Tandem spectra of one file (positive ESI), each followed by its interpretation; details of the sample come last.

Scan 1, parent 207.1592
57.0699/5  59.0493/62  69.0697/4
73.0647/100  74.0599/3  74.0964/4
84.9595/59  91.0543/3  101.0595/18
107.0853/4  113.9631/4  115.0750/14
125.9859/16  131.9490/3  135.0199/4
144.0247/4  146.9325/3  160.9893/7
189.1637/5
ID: Best ion formula, uncertain: C10H23O4+. The call may need more than this one scan. Estimated probability 0.77. Eluted at 3.5 min.
Fragment ions: 57.0699 = C4H9+; 59.0493 = C3H7O+; 69.0697 = C5H9+; 73.0647 = C4H9O+; 101.0595 = C5H9O2+
Candidates for C10H22O4 [M+H]+, with the chance of each: COCC(C)OCC(C)OCC(C)O (25%); 2-[2-(2-methoxypropoxy)propoxy]propan-1-ol, COC(C)COC(C)COC(C)CO (3%); not listed (72%)

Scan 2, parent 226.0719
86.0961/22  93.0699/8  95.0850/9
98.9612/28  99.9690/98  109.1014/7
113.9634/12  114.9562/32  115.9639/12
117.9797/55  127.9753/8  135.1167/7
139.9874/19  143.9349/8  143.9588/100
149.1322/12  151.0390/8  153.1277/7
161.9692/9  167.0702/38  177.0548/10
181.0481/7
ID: Fragments with one fitting formula: 95.0850 C7H11+, 93.0699 C7H9+, 86.0961 C5H12N+. Eluted at 3.5 min.

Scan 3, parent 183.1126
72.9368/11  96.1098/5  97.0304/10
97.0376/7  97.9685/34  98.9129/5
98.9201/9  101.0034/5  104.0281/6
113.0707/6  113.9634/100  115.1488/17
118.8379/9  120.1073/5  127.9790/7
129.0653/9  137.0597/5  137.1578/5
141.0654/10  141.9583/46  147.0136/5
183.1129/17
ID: The ion is C9H15N2O2+. Another ion of the same compound would help confirm this. Some main peaks are unassigned, so the spectrum may be mixed. Eluted at 3.6 min.

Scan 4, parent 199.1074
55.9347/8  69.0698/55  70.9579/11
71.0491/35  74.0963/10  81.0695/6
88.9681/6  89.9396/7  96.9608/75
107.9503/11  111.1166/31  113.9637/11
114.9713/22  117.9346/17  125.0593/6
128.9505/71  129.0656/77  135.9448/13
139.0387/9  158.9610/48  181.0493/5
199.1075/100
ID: C9H15N2O3+; most likely C9H14N2O3 as [M+H]+. No structure assigned. Eluted at 3.7 min.

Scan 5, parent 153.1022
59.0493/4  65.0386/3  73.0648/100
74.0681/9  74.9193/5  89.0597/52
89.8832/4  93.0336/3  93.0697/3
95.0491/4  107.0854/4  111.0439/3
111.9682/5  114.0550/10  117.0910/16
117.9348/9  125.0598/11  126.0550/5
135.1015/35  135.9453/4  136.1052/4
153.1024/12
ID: Best ion formula, uncertain: C8H13N2O+. Some main peaks are unassigned, so the spectrum may be mixed. Eluted at 3.7 min.

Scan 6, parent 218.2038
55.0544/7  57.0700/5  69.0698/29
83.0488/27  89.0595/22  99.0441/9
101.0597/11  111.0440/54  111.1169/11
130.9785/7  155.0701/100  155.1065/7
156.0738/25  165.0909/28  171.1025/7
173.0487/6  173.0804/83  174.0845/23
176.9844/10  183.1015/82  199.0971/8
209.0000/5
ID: Unknown. Eluted at 3.8 min.

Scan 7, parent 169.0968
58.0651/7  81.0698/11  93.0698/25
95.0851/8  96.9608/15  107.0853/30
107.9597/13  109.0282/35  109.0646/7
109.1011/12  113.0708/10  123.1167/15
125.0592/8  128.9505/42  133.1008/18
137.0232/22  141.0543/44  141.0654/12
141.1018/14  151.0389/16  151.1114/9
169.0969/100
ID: Best ion formula, uncertain: C8H13N2O2+. Eluted at 3.8 min.

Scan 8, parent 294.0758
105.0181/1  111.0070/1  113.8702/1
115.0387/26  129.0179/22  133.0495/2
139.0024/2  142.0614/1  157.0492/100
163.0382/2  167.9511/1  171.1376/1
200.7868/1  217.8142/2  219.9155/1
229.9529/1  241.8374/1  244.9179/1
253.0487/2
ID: Fragments with one fitting formula: 115.0387 C5H7O3+. Tentative formulas, best first: C17H12NO4+ 0.89. Eluted at 3.8 min.

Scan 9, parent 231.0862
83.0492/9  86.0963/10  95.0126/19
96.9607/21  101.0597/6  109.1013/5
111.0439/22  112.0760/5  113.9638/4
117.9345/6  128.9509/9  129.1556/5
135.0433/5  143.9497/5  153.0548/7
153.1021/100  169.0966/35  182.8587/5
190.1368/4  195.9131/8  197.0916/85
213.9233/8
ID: Fragments with one fitting formula: 153.0548 C8H9O3+, 95.0126 C5H3O2+. Eluted at 3.9 min.

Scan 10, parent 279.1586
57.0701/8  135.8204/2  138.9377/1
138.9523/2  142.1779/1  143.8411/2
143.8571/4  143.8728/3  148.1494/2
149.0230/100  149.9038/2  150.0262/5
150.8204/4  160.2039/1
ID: C16H23O4+; most likely C16H22O4 as [M+H]+. No structure assigned. This scan alone may not settle the call. Estimated probability 0.82. Eluted at 3.9 min.
Fragment ions: 57.0701 = C4H9+; 149.0230 = C8H5O3+
Candidates for C16H22O4 [M+H]+, with the chance of each: Dibutyl phthalate, CCCCOC(=O)c1ccccc1C(=O)OCCCC (39%); Diisobutyl phthalate, CC(C)COC(=O)c1ccccc1C(=O)OCC(C)C (7%); MEHP, CCCCC(CC)COC(=O)c1ccccc1C(=O)O (3%); Octyl hydrogen phthalate, CCCCCCCCOC(=O)c1ccccc1C(=O)O (3%); not listed (48%)

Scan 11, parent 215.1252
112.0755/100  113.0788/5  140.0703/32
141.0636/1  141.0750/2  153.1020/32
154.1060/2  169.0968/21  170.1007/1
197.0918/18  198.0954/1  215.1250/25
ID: The ion is C9H20NaO4+. Another ion of the same compound would help confirm this. Some main peaks are unassigned, so the spectrum may be mixed. Eluted at 4.0 min.

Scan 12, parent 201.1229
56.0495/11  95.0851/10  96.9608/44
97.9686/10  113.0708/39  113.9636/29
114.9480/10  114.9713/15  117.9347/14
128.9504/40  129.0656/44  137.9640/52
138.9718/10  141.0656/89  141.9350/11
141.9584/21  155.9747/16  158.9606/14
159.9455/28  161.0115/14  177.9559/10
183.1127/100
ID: C9H17N2O3+; most likely C9H16N2O3 as [M+H]+. No structure assigned. Eluted at 4.0 min.

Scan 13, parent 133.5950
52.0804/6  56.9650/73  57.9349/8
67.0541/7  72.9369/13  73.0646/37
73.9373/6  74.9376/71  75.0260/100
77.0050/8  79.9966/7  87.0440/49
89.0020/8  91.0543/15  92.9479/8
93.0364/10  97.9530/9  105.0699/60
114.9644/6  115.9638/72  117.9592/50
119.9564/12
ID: No confident match or formula. Eluted at 4.2 min.

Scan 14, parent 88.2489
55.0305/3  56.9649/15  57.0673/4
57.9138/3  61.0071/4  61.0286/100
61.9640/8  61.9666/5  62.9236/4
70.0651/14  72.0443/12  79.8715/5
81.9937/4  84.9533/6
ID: No annotation. Eluted at 4.2 min.

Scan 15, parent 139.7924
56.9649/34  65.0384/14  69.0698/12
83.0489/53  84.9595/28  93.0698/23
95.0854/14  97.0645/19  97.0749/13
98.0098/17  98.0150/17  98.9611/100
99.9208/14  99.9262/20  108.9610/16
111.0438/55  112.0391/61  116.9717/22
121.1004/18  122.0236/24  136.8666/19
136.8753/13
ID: Unassigned. Eluted at 4.2 min.

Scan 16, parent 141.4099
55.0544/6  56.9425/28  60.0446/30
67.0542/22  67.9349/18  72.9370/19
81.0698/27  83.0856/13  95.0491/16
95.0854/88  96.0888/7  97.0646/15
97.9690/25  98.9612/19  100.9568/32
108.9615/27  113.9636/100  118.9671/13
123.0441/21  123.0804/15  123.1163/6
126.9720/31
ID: No annotation. Eluted at 4.3 min.

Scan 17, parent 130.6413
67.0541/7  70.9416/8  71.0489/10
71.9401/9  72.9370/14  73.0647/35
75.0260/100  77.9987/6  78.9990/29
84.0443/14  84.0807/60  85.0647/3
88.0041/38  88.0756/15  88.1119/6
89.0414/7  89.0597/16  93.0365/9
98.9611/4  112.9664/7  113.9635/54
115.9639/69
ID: No confident match or formula. Eluted at 4.3 min.

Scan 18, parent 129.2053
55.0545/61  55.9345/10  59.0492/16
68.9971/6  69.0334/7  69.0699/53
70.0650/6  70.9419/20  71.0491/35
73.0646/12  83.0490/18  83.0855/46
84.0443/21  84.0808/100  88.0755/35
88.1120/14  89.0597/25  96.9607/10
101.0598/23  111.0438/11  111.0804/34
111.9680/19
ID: Unknown. Eluted at 4.3 min.

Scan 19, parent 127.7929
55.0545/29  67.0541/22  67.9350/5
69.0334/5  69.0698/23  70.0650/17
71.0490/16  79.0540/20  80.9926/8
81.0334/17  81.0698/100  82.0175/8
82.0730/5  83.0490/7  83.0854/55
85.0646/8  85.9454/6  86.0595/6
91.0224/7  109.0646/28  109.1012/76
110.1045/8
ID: Unassigned. Eluted at 4.3 min.

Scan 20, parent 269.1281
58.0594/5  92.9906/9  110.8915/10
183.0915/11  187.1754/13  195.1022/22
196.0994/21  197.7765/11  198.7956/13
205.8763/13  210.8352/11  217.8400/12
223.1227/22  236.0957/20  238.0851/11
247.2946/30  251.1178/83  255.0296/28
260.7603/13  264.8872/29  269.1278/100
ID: C16H17N2O2+; most likely C16H16N2O2 as [M+H]+. No structure assigned. Eluted at 4.4 min.

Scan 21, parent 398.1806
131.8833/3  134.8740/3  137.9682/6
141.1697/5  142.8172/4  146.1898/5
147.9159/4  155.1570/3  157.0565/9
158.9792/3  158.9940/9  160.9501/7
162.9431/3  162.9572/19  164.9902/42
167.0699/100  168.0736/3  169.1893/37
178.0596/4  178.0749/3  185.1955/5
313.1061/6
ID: Best ion formula, uncertain: C19H28NO8+. Estimated probability 0.65. Eluted at 4.4 min.
Fragment ions: 167.0699 = C9H11O3+; 313.1061 = C18H17O5+

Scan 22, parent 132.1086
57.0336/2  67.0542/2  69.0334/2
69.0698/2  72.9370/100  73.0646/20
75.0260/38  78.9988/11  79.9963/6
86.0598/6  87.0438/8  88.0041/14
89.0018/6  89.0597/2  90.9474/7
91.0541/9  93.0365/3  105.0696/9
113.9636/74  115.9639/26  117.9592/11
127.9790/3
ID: Unknown. Eluted at 4.4 min.

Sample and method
The study covers: Aspergillaceae sp., Meruliaceae sp.
Acquired on: Q Exactive Plus
Material: unwetted wood shavings
Extract: 50/50 methanol/water
Dataset: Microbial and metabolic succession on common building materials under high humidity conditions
